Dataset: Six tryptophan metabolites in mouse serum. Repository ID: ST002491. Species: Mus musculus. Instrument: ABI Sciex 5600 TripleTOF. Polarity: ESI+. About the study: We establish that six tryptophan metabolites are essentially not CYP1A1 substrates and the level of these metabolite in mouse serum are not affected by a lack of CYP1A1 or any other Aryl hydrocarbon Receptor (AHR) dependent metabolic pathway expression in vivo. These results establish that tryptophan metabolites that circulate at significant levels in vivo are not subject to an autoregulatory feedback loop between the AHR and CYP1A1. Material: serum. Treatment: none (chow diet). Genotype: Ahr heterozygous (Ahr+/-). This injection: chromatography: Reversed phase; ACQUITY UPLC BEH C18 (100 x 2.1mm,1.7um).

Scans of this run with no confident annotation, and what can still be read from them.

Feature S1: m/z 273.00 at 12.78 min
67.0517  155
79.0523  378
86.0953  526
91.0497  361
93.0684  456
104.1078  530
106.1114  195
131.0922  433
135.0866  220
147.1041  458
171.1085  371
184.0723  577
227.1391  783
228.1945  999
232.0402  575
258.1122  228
Likely inorganic or metal-containing ion. This scan alone may not settle the call. Estimated probability 0.78.

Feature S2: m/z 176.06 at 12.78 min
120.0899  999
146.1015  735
Likely inorganic or metal-containing ion. This scan alone may not settle the call. Estimated probability 0.78.

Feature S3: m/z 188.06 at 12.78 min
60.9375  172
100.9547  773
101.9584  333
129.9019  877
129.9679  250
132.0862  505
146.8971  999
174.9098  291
Likely inorganic or metal-containing ion. This scan alone may not settle the call. Estimated probability 0.78.

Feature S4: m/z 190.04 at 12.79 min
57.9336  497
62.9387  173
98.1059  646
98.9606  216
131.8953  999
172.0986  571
Likely inorganic or metal-containing ion. This scan alone may not settle the call. Estimated probability 0.78.

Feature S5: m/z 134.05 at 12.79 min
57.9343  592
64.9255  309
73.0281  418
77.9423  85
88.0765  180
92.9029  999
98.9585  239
Likely inorganic or metal-containing ion. This scan alone may not settle the call. Estimated probability 0.78.

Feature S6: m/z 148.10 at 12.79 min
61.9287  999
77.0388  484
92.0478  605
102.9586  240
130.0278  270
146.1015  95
Likely inorganic or metal-containing ion. This scan alone may not settle the call. Estimated probability 0.78.

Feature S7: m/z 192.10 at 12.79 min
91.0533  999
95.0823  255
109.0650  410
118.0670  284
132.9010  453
Likely inorganic or metal-containing ion. This scan alone may not settle the call. Estimated probability 0.78.

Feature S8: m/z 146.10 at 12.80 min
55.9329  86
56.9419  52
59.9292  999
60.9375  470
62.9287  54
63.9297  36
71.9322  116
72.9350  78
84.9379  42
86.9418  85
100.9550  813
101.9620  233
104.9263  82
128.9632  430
Likely inorganic or metal-containing ion. Estimated probability 0.80.

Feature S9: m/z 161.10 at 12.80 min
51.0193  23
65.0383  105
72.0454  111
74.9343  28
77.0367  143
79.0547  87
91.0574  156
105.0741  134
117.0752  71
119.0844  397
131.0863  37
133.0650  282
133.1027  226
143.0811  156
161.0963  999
Formula: undetermined. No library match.

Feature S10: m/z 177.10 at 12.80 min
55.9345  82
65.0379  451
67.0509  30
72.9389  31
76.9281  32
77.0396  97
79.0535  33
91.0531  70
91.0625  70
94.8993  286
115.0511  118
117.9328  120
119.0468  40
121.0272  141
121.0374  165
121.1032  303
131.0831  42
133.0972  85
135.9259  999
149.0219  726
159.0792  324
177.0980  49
Likely inorganic or metal-containing ion. This scan alone may not settle the call. Estimated probability 0.78.

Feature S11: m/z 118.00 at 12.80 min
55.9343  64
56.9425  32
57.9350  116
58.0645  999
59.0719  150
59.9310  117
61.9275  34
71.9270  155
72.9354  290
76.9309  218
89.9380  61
Likely inorganic or metal-containing ion. Estimated probability 0.80.

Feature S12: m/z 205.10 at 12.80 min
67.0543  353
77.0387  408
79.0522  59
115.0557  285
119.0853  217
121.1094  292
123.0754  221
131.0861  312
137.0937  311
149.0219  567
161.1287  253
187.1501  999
Low-mass fragments fit 77.0387 C6H5+, 67.0543 C5H7+. Formula: undetermined. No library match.

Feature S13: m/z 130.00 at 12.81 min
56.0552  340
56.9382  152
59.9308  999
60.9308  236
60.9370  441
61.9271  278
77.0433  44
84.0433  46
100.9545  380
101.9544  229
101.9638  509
Likely inorganic or metal-containing ion. Estimated probability 0.80.

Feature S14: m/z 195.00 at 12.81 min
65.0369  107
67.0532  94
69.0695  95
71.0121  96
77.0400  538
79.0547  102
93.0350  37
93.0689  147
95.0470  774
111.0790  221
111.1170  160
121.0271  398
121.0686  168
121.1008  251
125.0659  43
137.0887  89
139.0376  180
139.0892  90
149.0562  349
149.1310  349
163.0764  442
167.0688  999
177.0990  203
Formula: undetermined. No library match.

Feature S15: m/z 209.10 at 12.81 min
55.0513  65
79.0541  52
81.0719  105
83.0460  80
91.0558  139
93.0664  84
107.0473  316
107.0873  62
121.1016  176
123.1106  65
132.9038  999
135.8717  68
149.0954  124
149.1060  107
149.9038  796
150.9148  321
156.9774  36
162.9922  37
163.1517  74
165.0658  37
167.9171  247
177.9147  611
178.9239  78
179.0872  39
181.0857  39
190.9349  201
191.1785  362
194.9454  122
Likely inorganic or metal-containing ion. Estimated probability 0.80.

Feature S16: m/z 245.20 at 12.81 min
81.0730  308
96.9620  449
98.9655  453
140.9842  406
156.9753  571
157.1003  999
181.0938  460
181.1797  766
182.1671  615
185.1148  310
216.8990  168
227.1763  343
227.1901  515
Likely inorganic or metal-containing ion. This scan alone may not settle the call. Estimated probability 0.78.

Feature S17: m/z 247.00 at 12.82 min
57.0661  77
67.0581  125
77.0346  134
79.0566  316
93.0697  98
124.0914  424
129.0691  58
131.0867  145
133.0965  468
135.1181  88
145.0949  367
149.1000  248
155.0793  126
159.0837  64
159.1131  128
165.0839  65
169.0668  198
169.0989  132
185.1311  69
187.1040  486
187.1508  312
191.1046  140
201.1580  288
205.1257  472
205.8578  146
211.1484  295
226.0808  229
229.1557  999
Formula: undetermined. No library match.

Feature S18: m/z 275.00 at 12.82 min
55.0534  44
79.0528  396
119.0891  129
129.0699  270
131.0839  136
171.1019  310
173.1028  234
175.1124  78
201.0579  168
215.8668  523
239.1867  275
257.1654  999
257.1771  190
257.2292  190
Formula: undetermined. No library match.

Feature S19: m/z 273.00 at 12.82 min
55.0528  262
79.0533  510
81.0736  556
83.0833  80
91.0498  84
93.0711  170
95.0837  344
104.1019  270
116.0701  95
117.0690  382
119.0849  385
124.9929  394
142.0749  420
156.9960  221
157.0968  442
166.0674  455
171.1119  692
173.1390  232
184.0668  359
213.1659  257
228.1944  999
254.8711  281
Likely inorganic or metal-containing ion. This scan alone may not settle the call. Estimated probability 0.78.
